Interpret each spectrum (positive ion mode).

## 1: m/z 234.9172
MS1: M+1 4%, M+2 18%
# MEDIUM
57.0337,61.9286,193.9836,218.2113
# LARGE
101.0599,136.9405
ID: Neutral losses: H3PO4 to 136.9405. Retention time: 0.1 min. Collision energy 35.

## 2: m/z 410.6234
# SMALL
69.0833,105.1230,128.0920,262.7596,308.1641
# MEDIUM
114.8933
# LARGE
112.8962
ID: Reads as inorganic or metal-containing ion. A better scan would help confirm this. (p = 0.78). Retention time: 0.1 min. Collision energy 35.

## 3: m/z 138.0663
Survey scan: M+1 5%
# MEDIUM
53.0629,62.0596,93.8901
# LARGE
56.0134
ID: Composition C6H8N3O+; not identified further. Retention time: 0.1 min. Collision energy 35.

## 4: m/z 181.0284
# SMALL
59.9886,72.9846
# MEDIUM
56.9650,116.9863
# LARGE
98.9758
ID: Reads as inorganic or metal-containing ion. (p = 0.80). Retention time: 0.2 min. Collision energy 35.

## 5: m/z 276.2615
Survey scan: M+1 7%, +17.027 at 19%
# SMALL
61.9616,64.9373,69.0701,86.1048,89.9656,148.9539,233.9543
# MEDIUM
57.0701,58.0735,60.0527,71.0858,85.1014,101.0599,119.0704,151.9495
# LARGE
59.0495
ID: Ion C16H35O3+, likely [M+H]+ of C16H34O3; structure open. The selected precursor is its M+1 isotope peak. (p = 0.92). Retention time: 0.1 min. Collision energy 35.

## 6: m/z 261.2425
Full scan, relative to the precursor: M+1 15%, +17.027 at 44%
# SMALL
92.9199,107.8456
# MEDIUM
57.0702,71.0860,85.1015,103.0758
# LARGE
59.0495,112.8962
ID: Ion C15H33O3+, likely [M+H]+ of C15H32O3; structure open. (p = 0.96). Retention time: 0.1 min. Collision energy 35.
Fragment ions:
- 103.0758 C5H11O2+ (loss of C10H22O)
- 85.1015 C6H13+ (loss of C9H20O3)
- 71.0860 C5H11+ (loss of C10H22O3)
- 59.0495 C3H7O+
- 57.0702 C4H9+
Ranked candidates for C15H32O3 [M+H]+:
- 1-[2-(2-methoxyethoxy)ethoxy]decane, CCCCCCCCCCOCCOCCOC (0.45)
- something else (0.55)

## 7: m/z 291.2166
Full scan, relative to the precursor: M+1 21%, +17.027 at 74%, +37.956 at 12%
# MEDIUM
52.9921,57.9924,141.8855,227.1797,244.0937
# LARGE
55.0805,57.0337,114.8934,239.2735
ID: Composition C15H31O5+; not identified further. A better scan would help confirm this. Much of the strong signal is not assigned to this ion. Retention time: 0.1 min. Collision energy 35.

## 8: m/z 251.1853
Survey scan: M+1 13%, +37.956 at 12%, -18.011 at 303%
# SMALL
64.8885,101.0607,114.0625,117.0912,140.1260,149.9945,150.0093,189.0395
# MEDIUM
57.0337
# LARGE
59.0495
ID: Tentatively Tetrapropylene glycol, CC(O)COC(C)COC(C)COC(C)CO or a related isomer (C12H26O5, [M+H]+). (p = 0.51). Retention time: 0.1 min. Collision energy 35.
Fragment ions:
- 117.0912 C6H13O2+ (loss of C6H14O3)
- 101.0607 C5H9O2+ (loss of C7H18O3)
- 59.0495 C3H7O+ (loss of C9H20O4)
- 57.0337 C3H5O+ (loss of C9H22O4)
Ranked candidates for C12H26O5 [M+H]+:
- Tetrapropylene glycol, CC(O)COC(C)COC(C)COC(C)CO (0.32)
- CC(O)COCC(C)OC(C)COCC(C)O (0.07)
- 1-[2-[2-(2-hydroxypropoxy)propoxy]propoxy]propan-2-ol, CC(O)COCC(C)OCC(C)OCC(C)O (0.06)
- 3-[3-[3-(3-hydroxypropoxy)propoxy]propoxy]propan-1-ol, OCCCOCCCOCCCOCCCO (0.04)
- something else (0.51)

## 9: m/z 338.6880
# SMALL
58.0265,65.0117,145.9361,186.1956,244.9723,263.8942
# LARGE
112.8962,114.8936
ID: Reads as inorganic or metal-containing ion. (p = 0.65). Retention time: 0.1 min. Collision energy 35.

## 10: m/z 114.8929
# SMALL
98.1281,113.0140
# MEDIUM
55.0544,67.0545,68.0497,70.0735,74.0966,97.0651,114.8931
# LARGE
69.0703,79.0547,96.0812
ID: No annotation. Retention time: 0.1 min. Collision energy 35.

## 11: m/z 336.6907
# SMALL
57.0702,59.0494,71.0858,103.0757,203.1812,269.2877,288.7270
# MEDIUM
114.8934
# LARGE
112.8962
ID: Reads as inorganic or metal-containing ion. (p = 0.80). Retention time: 0.1 min. Collision energy 35.

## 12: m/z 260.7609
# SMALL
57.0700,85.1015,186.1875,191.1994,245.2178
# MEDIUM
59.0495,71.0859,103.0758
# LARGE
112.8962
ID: No annotation. The spectrum may be mixed. Retention time: 0.1 min. Collision energy 35.

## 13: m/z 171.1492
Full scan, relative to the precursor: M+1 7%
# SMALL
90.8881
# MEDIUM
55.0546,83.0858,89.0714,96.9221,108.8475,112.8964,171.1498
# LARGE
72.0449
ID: Tentatively 3-Cyclohexyl-1,1-dimethylurea, CN(C)C(=O)NC1CCCCC1 (C9H18N2O, [M+H]+). (p = 0.59). Retention time: 0.2 min. Collision energy 35.
Fragment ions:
- 171.1498 C9H19N2O+ precursor
- 89.0714 C3H9N2O+ (loss of C6H10)
- 83.0858 C6H11+ (loss of C3H8N2O)
- 72.0449 C3H6NO+ (loss of C6H13N)
- 55.0546 C4H7+ (loss of C5H12N2O)
Ranked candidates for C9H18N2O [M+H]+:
- 3-Cyclohexyl-1,1-dimethylurea, CN(C)C(=O)NC1CCCCC1 (0.59)
- N,N,4,4,6-pentamethyl-5,6-dihydro-1,3-oxazin-2-amine, CC1CC(C)(C)N=C(N(C)C)O1 (0.05)
- something else (0.36)

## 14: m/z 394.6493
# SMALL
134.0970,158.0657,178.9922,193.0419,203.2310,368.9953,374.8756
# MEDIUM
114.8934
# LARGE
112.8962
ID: Reads as inorganic or metal-containing ion. A better scan would help confirm this. (p = 0.78). Retention time: 0.2 min. Collision energy 35.

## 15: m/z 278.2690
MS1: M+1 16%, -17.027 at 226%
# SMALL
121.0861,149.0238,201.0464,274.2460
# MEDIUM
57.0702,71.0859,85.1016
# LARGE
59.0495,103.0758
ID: Tentatively 1-[2-(2-methoxyethoxy)ethoxy]decane, CCCCCCCCCCOCCOCCOC or a related isomer (C15H32O3, [M+NH4]+). Likely class: Organooxygen compounds. (p = 0.52). Retention time: 0.1 min. Collision energy 35.
Fragment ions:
- 121.0861 C5H13O3+ (loss of C10H23N)
- 103.0758 C5H11O2+ (loss of C10H25NO)
- 85.1016 C6H13+ (loss of C9H23NO3)
- 71.0859 C5H11+
- 59.0495 C3H7O+
- 57.0702 C4H9+
Ranked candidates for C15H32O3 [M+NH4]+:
- 1-[2-(2-methoxyethoxy)ethoxy]decane, CCCCCCCCCCOCCOCCOC (0.52)
- 2-(1-decoxypropan-2-yloxy)ethanol, CCCCCCCCCCOCC(C)OCCO (0.04)
- something else (0.44)

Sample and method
Source: Vibrio cholerae
MS platform: Thermo Fusion Orbitrap
Study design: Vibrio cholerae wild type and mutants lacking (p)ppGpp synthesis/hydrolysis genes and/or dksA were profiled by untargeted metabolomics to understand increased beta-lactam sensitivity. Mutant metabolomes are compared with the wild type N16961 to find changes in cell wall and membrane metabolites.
Run details: strain: N16961 background; material: bacterial cells; method: hilic pos; factor: mutanat; sample source: Bacterial origin
Dataset: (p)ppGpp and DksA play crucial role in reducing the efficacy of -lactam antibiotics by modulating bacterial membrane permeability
